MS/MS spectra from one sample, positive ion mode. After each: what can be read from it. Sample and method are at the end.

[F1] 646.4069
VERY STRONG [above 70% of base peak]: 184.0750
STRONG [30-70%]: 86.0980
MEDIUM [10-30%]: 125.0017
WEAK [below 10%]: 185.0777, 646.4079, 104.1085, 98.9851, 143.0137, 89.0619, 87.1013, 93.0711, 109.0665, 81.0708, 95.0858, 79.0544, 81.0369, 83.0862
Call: Ion formula probably C33H61NO9P+. Retention 3.4 min.
Peak formulas, by exact mass: 646.4079 = precursor; 184.0750 = C5H15NO4P+; 104.1085 = C5H14NO+; 86.0980 = C5H12N+

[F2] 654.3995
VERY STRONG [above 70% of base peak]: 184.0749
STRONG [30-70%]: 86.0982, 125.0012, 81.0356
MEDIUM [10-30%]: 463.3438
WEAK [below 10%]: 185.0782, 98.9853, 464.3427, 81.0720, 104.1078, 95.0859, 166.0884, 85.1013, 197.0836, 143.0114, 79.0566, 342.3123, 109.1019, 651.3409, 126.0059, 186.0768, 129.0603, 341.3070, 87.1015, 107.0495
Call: Ion formula probably C31H61NO11P+. Another ion of the same compound would help confirm this. Retention 3.4 min.
Peak formulas, by exact mass: 184.0749 = C5H15NO4P+; 98.9853 = H4O4P+; 86.0982 = C5H12N+

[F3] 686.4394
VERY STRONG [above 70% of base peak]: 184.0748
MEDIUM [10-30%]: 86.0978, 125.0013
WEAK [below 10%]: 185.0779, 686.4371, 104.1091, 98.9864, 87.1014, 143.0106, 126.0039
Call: Ion formula probably C36H65NO9P+. Likely class: Glycerophospholipids. Retention 3.5 min.
Peak formulas, by exact mass: 184.0748 = C5H15NO4P+; 86.0978 = C5H12N+

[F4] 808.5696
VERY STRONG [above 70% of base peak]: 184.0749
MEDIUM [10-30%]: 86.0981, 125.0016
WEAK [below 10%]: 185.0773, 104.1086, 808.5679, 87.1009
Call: [M+H]+ of C42H82NO11P; a weak lead is CCCCCCCCCCCCCCCC(=O)OCC(COP(=O)([O-])OCC[N+](C)(C)C)OC(=O)CCCCCCCC1OOC(CCCCCCCC)O1 or something close to it. Likely class: Glycerophospholipids. Retention 3.5 min.
Peak formulas, by exact mass: 184.0749 = C5H15NO4P+; 86.0981 = C5H12N+

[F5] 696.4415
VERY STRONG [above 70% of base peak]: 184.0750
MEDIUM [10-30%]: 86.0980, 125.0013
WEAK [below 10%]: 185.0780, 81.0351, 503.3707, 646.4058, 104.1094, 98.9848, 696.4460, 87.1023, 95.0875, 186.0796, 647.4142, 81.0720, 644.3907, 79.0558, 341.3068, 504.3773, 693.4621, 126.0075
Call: Low-mass fragments fit 86.0980 C5H12N+, 81.0351 C5H5O+. Retention 3.5 min.

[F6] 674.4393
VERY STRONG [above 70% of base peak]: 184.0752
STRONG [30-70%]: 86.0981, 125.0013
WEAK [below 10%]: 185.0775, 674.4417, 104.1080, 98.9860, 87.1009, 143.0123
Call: Ion formula probably C35H65NO9P+. Likely class: Glycerophospholipids. Retention 3.6 min.
Peak formulas, by exact mass: 674.4417 = precursor; 184.0752 = C5H15NO4P+; 86.0981 = C5H12N+

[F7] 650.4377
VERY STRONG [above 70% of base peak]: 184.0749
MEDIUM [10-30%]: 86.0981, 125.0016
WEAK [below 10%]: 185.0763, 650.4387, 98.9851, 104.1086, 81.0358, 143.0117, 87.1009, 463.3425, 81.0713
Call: Probably PC 25:1;O, C33H65NO9P, as [M]+. Retention 3.5 min.
Peak formulas, by exact mass: 650.4387 = precursor; 184.0749 = C5H15NO4P+; 86.0981 = C5H12N+

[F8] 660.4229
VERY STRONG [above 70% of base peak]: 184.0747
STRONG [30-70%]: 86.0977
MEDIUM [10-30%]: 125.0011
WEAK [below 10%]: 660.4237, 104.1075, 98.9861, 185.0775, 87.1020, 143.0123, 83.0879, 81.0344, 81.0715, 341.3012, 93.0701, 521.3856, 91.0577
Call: A weak lead: PC 26:2;O2, C34H64NO10P, [M+H-H2O]+. Retention 3.5 min.
Peak formulas, by exact mass: 660.4237 = precursor; 184.0747 = C5H15NO4P+; 86.0977 = C5H12N+

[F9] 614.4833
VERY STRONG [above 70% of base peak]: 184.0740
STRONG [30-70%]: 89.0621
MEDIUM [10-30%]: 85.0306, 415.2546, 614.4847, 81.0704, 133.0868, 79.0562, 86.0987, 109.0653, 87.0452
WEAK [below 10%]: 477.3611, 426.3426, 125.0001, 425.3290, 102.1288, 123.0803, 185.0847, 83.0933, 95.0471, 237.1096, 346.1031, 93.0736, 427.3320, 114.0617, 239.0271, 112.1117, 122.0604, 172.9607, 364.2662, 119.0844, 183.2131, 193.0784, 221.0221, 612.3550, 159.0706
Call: Low-mass fragments fit 102.1288 C6H16N+, 87.0452 C4H7O2+, 81.0704 C6H9+, 79.0562 C6H7+. Retention 3.6 min.

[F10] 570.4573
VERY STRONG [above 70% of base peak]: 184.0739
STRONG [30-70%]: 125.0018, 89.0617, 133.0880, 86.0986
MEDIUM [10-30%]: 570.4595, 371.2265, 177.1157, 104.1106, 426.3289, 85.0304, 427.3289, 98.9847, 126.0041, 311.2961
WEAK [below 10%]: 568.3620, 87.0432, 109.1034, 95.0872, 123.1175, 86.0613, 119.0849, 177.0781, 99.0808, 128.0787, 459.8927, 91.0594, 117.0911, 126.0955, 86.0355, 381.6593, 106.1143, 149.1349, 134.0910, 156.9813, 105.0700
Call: Low-mass fragments fit 133.0880 C6H13O3+, 123.1175 C9H15+, 109.1034 C8H13+, 95.0872 C7H11+, 89.0617 C4H9O2+, 86.0613 C4H8NO+, 85.0304 C4H5O2+. Retention 3.6 min.

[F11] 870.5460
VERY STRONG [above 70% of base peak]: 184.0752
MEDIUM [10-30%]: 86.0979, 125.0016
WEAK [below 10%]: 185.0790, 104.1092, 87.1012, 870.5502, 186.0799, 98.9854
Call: Ion formula probably C46H81NO12P+. Likely class: Glycerophospholipids. Retention 3.7 min.
Ranked candidates: CCCCCC(O)C=CC1C(=O)CC(O)C1CCCCCCC(=O)OC(COC(=O)CCCCCCCCc1oc(CCC)c(C)c1C)COP(=O)(O)OCC[N+](C)(C)C as [M+H]+ 0.15; CCCCCC(O)C=CC1C(=O)CC(O)C1CCCCCCC(=O)OCC(COP(=O)(O)OCC[N+](C)(C)C)OC(=O)CCCCCCCCc1oc(CCC)c(C)c1C as [M+H]+ 0.08; CCC=CCC(C=CC1C2CC(OO2)C1CC=CCCCC(=O)OC(COC(=O)CCCCCCCC=CCCCCCCCC)COP(=O)([O-])OCC[N+](C)(C)C)OO as [M+H]+ 0.03; other 0.74
Peak formulas, by exact mass: 870.5502 = precursor; 184.0752 = C5H15NO4P+; 86.0979 = C5H12N+

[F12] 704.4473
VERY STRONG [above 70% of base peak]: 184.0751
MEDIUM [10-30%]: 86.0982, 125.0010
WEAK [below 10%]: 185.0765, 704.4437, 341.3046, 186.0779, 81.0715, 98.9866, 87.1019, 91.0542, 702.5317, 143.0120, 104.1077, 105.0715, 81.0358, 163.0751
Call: A weak lead: PC 28:3;O2, C36H66NO10P, [M+H]+. Retention 3.6 min.
Peak formulas, by exact mass: 184.0751 = C5H15NO4P+; 86.0982 = C5H12N+

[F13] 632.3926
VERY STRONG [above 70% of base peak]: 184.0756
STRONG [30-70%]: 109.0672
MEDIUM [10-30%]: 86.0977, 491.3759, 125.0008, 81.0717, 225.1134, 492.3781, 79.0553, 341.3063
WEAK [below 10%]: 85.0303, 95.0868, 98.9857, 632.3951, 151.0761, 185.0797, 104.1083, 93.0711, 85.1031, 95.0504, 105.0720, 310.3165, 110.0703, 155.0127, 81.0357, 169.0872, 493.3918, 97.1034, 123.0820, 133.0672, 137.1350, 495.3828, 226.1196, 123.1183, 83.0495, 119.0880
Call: Ion formula probably C32H59NO9P+. Likely class: Glycerophospholipids. Retention 3.6 min.
Peak formulas, by exact mass: 632.3951 = precursor; 491.3759 = C30H51O5+ (C2H8NO4P lost); 225.1134 = C12H17O4+; 184.0756 = C5H15NO4P+; 155.0127 = C3H8O5P+; 151.0761 = C9H11O2+; 105.0720 = C8H9+; 104.1083 = C5H14NO+; 98.9857 = H4O4P+; 95.0868 = C7H11+; 95.0504 = C6H7O+; 93.0711 = C7H9+; 86.0977 = C5H12N+; 85.1031 = C6H13+; 85.0303 = C4H5O2+; 81.0717 = C6H9+; 79.0553 = C6H7+

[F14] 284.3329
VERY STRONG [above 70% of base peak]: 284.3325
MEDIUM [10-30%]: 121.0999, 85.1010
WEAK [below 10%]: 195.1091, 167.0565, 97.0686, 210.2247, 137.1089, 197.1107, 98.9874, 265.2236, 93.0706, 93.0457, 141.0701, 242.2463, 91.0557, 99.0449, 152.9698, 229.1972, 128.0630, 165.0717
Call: No annotation. Retention 3.4 min.

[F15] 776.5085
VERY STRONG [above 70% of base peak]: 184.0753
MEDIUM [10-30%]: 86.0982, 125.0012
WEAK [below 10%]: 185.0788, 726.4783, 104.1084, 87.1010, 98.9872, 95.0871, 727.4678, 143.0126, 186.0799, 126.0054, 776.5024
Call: Ion formula probably C40H75NO11P+. Retention 3.7 min.
Ranked candidates for C40H74NO11P [M+H]+: CCCCCCCCCCCCCC(=O)OCC(COP(=O)([O-])OCC[N+](C)(C)C)OC(=O)CC=CCC1C(O)CC(O)C1C=CC(O)CCCCC 0.07; CCCCCCCCCCCCCC(=O)OC(COC(=O)CC=CCC1C(O)CC(O)C1C=CC(O)CCCCC)COP(=O)([O-])OCC[N+](C)(C)C 0.05; other 0.88
Peak formulas, by exact mass: 184.0753 = C5H15NO4P+; 86.0982 = C5H12N+

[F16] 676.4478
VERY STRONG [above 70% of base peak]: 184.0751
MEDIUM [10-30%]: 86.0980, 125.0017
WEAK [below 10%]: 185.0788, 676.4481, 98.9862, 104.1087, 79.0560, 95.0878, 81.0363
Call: Ion formula probably C35H65NO9P+. What was isolated is the M+2 isotope of that ion. Retention 3.6 min.

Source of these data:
Source: Mus musculus
MS platform: maXis
Study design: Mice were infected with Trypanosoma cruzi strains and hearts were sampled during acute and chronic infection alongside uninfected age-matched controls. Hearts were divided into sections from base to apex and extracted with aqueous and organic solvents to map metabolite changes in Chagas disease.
Health: uninfected control
Material: heart tissue
Dataset: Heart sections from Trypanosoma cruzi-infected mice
